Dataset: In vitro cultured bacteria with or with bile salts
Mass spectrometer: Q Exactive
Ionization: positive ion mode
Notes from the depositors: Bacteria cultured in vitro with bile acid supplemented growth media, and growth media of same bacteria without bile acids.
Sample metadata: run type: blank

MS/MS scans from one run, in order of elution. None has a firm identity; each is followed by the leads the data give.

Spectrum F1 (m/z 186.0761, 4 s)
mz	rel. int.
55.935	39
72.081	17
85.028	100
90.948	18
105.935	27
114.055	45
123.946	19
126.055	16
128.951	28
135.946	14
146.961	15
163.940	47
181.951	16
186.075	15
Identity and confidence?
Likely inorganic or metal-containing ion. A better scan would help confirm this. Confidence 0.78.

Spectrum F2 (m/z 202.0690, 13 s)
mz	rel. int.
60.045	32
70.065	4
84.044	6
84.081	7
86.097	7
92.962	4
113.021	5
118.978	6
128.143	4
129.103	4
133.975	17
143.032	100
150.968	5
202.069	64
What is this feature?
Ion C6H13NNaO5+, likely [M+Na]+ of C6H13NO5; structure open. Confidence 0.86.
Peak assignments: 60.045 C2H6NO+ | 70.065 C4H8N+ | 84.044 C4H6NO+ | 84.081 C5H10N+ | 113.021 C3H6NaO3+ loss of C3H7NO2 | 143.032 C4H8NaO4+ loss of C2H5NO | 202.069 precursor
Ranked candidates for C6H13NO5 [M+Na]+: Glucosamine, NC1C(O)OC(CO)C(O)C1O, p=0.35 | something else, p=0.65

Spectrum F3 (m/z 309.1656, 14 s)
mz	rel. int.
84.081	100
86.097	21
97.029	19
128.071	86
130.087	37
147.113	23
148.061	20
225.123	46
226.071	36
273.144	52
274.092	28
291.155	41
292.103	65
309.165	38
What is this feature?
Likely fructosyl-lysine, NC(CCCCNCC(=O)C(O)C(O)C(O)CO)C(=O)O (C12H24N2O7, [M+H]+). Likely class: Carboxylic acids and derivatives. Confidence 0.75.
Peak assignments: 84.081 C5H10N+ | 86.097 C5H12N+ | 97.029 C5H5O2+ | 128.071 C6H10NO2+ | 130.087 C6H12NO2+ (*CCCCC(N)C(=O)O) | 147.113 C6H15N2O2+ (*NCCCCC(N)C(=O)O) | 148.061 C5H10NO4+ | 225.123 C11H17N2O3+ loss of CH8O4 | 273.144 C12H21N2O5+ loss of 2 H2O | 291.155 C12H23N2O6+ loss of H2O | 309.165 precursor
Ranked candidates for C12H24N2O7 [M+H]+: fructosyl-lysine, NC(CCCCNCC(=O)C(O)C(O)C(O)CO)C(=O)O, p=0.75 | something else, p=0.25

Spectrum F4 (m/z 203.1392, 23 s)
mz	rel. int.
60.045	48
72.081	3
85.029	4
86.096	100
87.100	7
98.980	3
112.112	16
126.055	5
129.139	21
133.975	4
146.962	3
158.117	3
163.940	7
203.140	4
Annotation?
Ion C9H19N2O3+, likely [M+H]+ of C9H18N2O3; structure open. Likely class: Carboxylic acids and derivatives. Confidence 0.89.
Peak assignments: 60.045 C2H6NO+ | 85.029 C4H5O2+ | 86.096 C5H12N+ | 112.112 C7H14N+ loss of C2H5NO3 | 126.055 C6H8NO2+ loss of C3H11NO | 129.139 C7H17N2+ loss of C2H2O3 | 203.140 precursor
Ranked candidates for C9H18N2O3 [M+H]+: Ala-Ile, CCC(C)C(NC(=O)C(C)N)C(=O)O, p=0.19 | Ala-Leu, CC(C)CC(NC(=O)C(C)N)C(=O)O, p=0.13 | something else, p=0.68

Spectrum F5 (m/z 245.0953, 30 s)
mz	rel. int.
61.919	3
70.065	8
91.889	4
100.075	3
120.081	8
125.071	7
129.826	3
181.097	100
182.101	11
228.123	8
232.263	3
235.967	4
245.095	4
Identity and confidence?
[M+H]+ of C10H16N2O3S; a weak lead is Cyclo(L-Pro-OMet), C[S+]([O-])CCC1NC(=O)C2CCCN2C1=O or something close to it. Likely class: Carboxylic acids and derivatives. Confidence 0.60.
Peak assignments: 70.065 C4H8N+ | 120.081 C8H10N+ | 125.071 C6H9N2O+ | 181.097 C9H13N2O2+ loss of CH4OS | 245.095 precursor
Ranked candidates for C10H16N2O3S [M+H]+: Cyclo(L-Pro-OMet), C[S+]([O-])CCC1NC(=O)C2CCCN2C1=O, p=0.60 | something else, p=0.40

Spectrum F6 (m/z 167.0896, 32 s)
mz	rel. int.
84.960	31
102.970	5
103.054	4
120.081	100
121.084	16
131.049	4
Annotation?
Likely Phenylalanine, NC(Cc1ccccc1)C(=O)O (C9H11NO2, [M+H]+). The selected precursor is its M+1 isotope peak. Confidence 0.78.

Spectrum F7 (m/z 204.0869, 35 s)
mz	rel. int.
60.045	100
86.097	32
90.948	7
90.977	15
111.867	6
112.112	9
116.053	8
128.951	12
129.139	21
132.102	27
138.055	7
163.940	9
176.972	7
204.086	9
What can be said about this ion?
Ion formula probably C8H14NO5+. Confidence 0.79.
Peak assignments: 60.045 C2H6NO+ | 86.097 C5H12N+ | 132.102 C6H14NO2+ loss of C2O3 | 138.055 C7H8NO2+ loss of CH6O3 | 204.086 precursor

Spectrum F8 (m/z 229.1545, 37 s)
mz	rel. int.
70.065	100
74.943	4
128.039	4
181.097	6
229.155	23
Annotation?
Ion C11H21N2O3+, likely [M+H]+ of C11H20N2O3; structure open. Likely class: Carboxylic acids and derivatives. Confidence 0.80.
Peak assignments: 70.065 C4H8N+ | 181.097 C9H13N2O2+ loss of C2H8O | 229.155 precursor
Ranked candidates for C11H20N2O3 [M+H]+: Pro-ile, CCC(C)C(NC(=O)C1CCCN1)C(=O)O, p=0.28 | something else, p=0.72
